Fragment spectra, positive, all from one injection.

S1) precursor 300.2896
strong (>30%): 282.2789 [C18H36NO+ (loss of H2O)] 283.2641
medium (5-30%): 62.0608 [C2H8NO+] 71.0850 [C5H11+] 81.0694 [C6H9+] 85.1014 [C6H13+] 95.0852 [C7H11+] 97.0640 [C6H9O+] 109.0992 111.0439 115.0732 123.0811 133.1022 141.1256
Best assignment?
Tentatively N-(3-hydroxypropyl)pentadecanamide, CCCCCCCCCCCCCCC(=O)NCCCO or a related isomer (C18H37NO2, [M+H]+). (p = 0.52). Eluted at 7.9 min.
Possible structures for C18H37NO2 [M+H]+ (probability): Palmitoylethanolamide, CCCCCCCCCCCCCCCC(=O)NCCO: 0.30 | N-(3-hydroxypropyl)pentadecanamide, CCCCCCCCCCCCCCC(=O)NCCCO: 0.06 | N-(2-hydroxypropyl)pentadecanamide, CCCCCCCCCCCCCCC(=O)NCC(C)O: 0.03 | not listed: 0.61

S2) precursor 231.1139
strong (>30%): 158.0961 [C11H12N+ (loss of C2H3NO2)]
medium (5-30%): 79.0529 84.9594 111.0797 [C7H11O+] 117.0671 118.0645 [C8H8N+] 123.0781 130.0655 [C9H8N+] 143.0751 144.0773 154.0629 159.1008 168.0787 169.0900
Identity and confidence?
Tentatively Tetrahydroharman-3-carboxylic acid, CC1NC(C(=O)O)Cc2c1[nH]c1ccccc21 (C13H14N2O2, [M+H]+). Class: Harmala alkaloids. (p = 0.58). Eluted at 2.0 min.
Possible structures for C13H14N2O2 [M+H]+ (probability): Tetrahydroharman-3-carboxylic acid, CC1NC(C(=O)O)Cc2c1[nH]c1ccccc21: 0.58 | not listed: 0.42

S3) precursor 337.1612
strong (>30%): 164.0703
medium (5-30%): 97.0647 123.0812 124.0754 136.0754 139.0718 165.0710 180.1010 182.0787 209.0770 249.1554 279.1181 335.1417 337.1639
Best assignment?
By mass alone: 136.0754 C8H10NO+, 124.0754 C7H10NO+, 97.0647 C6H9O+. Commonly read as 136.0754 (tyrosine immonium), though other structures fit. Formula candidates: C13H25N2O8+, score 0.08. Eluted at 4.0 min.

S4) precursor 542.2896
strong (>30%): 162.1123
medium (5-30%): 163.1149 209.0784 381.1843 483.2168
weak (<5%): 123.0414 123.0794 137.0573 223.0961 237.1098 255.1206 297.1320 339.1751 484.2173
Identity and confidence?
By mass alone: 162.1123 C7H16NO3+. Formula candidates: C26H44N3O7S+, score 0.19. Eluted at 5.7 min.

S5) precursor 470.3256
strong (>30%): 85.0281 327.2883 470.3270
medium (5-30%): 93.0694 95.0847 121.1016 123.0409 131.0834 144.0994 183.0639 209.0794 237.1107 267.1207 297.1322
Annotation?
By mass alone: 93.0694 C7H9+, 85.0281 C4H5O2+. Eluted at 7.2 min.

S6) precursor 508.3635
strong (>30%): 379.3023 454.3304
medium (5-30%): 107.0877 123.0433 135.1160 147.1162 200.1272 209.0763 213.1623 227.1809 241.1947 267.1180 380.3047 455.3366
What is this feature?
Ion C29H50NO6+, likely [M+H]+ of C29H49NO6; structure open. Eluted at 6.1 min.

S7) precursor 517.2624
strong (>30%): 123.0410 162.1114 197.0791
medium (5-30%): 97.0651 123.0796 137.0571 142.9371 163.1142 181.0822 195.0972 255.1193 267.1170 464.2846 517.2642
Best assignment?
By mass alone: 97.0651 C6H9O+. Eluted at 5.5 min.

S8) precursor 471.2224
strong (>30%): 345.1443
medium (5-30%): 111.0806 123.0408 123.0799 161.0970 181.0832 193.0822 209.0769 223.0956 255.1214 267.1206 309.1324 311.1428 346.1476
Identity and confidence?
By mass alone: 111.0806 C7H11O+. Eluted at 4.9 min.

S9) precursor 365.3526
strong (>30%): 86.0958 [C5H12N+] 365.3520 [precursor]
medium (5-30%): 87.1003 95.0852 [C7H11+] 109.1005 [C8H13+] 123.0407 123.0798 137.0964 [C9H13O+] 147.1157 [C11H15+] 159.1161 [C12H15+] 193.0834 237.1115 263.2365 [C18H31O+] 348.3248 [C23H42NO+ (loss of NH3)]
Annotation?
Ion C23H45N2O+, likely [M+H]+ of C23H44N2O; structure open. (p = 0.78). Eluted at 6.9 min.

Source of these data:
Source given for the study: Homo sapiens
Acquired on: maXis
Study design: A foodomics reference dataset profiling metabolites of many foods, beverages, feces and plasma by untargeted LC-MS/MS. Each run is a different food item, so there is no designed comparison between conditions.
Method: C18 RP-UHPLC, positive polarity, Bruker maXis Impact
Extract: ethanol
Title: CIAO C18-LC-MS/MS Positive Polarity
